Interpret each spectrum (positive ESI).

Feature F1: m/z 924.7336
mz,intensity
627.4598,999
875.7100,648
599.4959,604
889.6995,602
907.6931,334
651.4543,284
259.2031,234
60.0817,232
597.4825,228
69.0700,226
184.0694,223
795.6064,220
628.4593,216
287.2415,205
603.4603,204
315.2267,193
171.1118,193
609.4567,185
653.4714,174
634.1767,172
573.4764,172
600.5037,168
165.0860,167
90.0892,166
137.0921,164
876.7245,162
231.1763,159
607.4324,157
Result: Mass differences fit H2O + NH3 to 889.6995. Low-mass fragments fit 69.0700 C5H9+, 60.0817 C3H10N+.

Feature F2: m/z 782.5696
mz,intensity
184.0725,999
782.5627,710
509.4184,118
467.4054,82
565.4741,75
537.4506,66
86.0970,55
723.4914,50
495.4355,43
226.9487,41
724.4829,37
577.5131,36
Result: C44H81NO8P+; most likely C44H80NO8P as [M+H]+. No structure assigned.
Annotated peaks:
- 782.5627: C44H81NO8P+ (precursor)
- 723.4914: C41H72O8P+ (C3H9N lost)
- 565.4741: C35H66O3P+
- 537.4506: C33H61O5+
- 509.4184: C31H57O5+
- 467.4054: C29H55O4+
- 184.0725: C5H15NO4P+
- 86.0970: C5H12N+

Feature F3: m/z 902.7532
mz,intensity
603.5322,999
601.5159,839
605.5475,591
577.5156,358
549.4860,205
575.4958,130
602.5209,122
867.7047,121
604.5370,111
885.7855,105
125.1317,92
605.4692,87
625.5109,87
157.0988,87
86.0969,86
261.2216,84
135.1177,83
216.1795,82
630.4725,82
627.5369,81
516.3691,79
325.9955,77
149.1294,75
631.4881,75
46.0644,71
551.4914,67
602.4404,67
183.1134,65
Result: Low-mass fragments fit 135.1177 C10H15+, 125.1317 C9H17+, 86.0969 C5H12N+, 46.0644 C2H8N+.

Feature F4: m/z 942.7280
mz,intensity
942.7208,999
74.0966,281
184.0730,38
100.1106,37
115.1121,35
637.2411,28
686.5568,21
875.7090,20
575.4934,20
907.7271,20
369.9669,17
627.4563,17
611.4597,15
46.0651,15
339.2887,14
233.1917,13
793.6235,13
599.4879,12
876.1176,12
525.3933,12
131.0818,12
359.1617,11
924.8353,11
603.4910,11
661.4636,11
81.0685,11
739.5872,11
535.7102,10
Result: Low-mass fragments fit 100.1106 C6H14N+, 74.0966 C4H12N+, 46.0651 C2H8N+.

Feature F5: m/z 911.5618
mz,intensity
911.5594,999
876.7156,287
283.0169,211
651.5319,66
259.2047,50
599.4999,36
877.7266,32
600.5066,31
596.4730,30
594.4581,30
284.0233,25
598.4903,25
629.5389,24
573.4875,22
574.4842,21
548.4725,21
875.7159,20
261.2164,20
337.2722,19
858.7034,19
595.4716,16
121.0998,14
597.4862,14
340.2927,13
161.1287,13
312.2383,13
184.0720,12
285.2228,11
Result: Tentative composition C47H85NaO13P+.
Annotated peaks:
- 911.5594: C47H85NaO13P+ (precursor)
- 261.2164: C16H30NaO+

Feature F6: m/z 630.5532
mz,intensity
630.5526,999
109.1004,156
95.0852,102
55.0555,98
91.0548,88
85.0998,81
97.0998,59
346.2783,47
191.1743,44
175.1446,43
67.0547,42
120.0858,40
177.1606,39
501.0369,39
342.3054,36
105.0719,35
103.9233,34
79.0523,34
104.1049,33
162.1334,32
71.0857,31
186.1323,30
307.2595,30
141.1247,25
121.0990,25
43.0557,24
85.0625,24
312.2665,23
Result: Low-mass fragments fit 97.0998 C7H13+, 95.0852 C7H11+, 91.0548 C7H7+, 85.0998 C6H13+, 71.0857 C5H11+, 67.0547 C5H7+. Possible markers: 91.0548 (benzyl or tropylium).

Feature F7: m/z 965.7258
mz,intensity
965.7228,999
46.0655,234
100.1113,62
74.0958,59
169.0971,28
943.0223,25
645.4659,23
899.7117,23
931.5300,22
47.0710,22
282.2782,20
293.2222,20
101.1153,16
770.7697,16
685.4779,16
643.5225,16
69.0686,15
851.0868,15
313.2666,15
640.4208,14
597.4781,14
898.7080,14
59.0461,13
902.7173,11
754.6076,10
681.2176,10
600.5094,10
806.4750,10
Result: Low-mass fragments fit 100.1113 C6H14N+, 74.0958 C4H12N+, 69.0686 C5H9+, 46.0655 C2H8N+.

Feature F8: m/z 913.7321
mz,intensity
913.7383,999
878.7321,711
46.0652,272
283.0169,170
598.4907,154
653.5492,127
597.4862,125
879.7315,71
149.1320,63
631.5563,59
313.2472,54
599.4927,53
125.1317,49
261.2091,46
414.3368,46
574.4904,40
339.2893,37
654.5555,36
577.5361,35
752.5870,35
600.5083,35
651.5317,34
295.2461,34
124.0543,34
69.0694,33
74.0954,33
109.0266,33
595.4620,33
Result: Low-mass fragments fit 149.1320 C11H17+, 125.1317 C9H17+, 46.0652 C2H8N+.

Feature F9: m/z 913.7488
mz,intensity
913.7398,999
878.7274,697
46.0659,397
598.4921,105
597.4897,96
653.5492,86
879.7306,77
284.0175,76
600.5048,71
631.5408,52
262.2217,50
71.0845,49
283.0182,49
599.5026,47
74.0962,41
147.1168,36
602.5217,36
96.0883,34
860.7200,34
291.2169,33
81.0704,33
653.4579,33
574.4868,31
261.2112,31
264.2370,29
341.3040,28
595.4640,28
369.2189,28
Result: Tentative composition C57H101O8+.
Annotated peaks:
- 913.7398: C57H101O8+ (precursor)
- 653.5492: C43H73O4+
- 599.5026: C39H67O4+
- 597.4897: C39H65O4+
- 369.2189: C27H29O+
- 341.3040: C21H41O3+
- 291.2169: C15H31O5+
- 147.1168: C11H15+
- 81.0704: C6H9+
- 71.0845: C5H11+

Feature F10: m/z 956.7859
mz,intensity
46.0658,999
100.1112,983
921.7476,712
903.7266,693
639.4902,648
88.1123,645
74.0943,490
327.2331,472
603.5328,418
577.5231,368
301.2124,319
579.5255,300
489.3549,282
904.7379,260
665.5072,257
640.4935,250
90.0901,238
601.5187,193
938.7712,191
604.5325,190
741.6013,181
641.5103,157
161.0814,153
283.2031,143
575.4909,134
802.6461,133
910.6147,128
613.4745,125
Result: Mass differences fit H2O to 938.7712, H2O + NH3 to 921.7476. Low-mass fragments fit 100.1112 C6H14N+, 90.0901 C4H12NO+, 88.1123 C5H14N+, 46.0658 C2H8N+.

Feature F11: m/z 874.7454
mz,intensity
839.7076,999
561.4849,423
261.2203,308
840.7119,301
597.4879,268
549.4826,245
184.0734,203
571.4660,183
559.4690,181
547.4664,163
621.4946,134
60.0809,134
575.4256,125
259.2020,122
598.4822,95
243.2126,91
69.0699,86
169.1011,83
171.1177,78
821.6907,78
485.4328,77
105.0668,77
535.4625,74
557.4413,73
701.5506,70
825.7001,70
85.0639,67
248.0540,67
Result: Mass differences fit H2O + NH3 to 839.7076. Low-mass fragments fit 169.1011 C13H13+, 69.0699 C5H9+, 60.0809 C3H10N+.

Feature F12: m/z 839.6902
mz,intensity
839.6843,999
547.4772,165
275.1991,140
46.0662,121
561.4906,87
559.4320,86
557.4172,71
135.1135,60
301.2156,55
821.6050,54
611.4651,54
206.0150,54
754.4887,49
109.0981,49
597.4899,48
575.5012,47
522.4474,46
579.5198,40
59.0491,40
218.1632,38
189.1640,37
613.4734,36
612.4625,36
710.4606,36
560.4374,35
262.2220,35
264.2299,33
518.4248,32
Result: Low-mass fragments fit 59.0491 C3H7O+, 46.0662 C2H8N+.

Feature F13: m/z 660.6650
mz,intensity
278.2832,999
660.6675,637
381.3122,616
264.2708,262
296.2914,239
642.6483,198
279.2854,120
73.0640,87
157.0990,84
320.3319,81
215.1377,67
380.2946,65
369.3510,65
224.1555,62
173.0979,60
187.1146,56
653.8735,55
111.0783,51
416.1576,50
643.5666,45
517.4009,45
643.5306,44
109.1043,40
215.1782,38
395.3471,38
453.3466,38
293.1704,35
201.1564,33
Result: Tentative composition C44H86NO2+.

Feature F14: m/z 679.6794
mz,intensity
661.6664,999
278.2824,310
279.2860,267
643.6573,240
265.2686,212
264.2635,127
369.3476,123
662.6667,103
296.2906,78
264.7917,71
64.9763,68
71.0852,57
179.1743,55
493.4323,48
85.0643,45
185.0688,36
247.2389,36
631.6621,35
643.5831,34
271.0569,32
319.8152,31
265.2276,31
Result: Ranked ion formulas (unconfirmed): C42H87N4O2+ 0.11. Mass differences fit H2O to 661.6664, 2 H2O to 643.6573. Low-mass fragments fit 71.0852 C5H11+.

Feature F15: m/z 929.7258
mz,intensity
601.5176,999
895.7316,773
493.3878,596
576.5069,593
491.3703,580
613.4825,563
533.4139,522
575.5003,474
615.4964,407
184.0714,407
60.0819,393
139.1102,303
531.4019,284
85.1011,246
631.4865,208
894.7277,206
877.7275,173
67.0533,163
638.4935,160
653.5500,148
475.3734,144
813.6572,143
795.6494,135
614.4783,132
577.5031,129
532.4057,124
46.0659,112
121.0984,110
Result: Low-mass fragments fit 85.1011 C6H13+, 60.0819 C3H10N+, 46.0659 C2H8N+.

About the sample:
Organism: Homo sapiens
Instrument: 6545 Q-TOF LC/MS
Dataset: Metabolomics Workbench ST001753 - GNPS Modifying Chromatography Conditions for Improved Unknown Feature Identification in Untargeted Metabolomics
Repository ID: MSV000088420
